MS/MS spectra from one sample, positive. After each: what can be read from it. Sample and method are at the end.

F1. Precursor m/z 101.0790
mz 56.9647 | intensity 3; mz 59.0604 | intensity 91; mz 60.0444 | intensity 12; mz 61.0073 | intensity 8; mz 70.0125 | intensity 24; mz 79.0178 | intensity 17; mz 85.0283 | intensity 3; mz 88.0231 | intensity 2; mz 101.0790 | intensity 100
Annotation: No formula scored well. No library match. The spectrum may be mixed. Retention 267 s. Energy setting: 30.

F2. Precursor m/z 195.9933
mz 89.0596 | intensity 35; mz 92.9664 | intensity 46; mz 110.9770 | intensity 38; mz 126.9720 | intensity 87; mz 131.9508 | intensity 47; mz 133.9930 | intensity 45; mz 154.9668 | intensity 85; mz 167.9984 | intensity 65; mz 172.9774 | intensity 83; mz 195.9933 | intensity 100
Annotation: Reads as inorganic or metal-containing ion. Retention 267 s. Energy setting: 30.

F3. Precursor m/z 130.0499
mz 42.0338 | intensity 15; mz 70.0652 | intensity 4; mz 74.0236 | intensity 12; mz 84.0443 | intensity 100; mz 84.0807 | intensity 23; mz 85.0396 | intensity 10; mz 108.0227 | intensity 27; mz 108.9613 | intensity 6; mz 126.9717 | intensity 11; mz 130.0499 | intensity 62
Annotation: Losses from the precursor: CH2O2 to 84.0443. Assigned ions: 84.0443 C4H6NO+, 74.0236 C2H4NO2+, 42.0338 C2H4N+. Tentatively Pyroglutamic acid, O=C1CCC(C(=O)O)N1 (C5H7NO3, [M+H]+). The spectrum may be mixed. Retention 267 s. Energy setting: 30.
Candidates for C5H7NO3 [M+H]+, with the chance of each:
- Pyroglutamic acid, O=C1CCC(C(=O)O)N1, p=0.59
- none of these, p=0.41

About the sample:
Source: Lacticaseibacillus casei
Instrument: Thermo Orbitrap Exploris 120
Medium: MRS
Treatment: hydrogen peroxide oxidative stress
Genotype: evolved strain
Material: bacterial cells
Time: 2 hours
Dose: 1.5 mM
Method: positive ion mode, reversed phase
Title: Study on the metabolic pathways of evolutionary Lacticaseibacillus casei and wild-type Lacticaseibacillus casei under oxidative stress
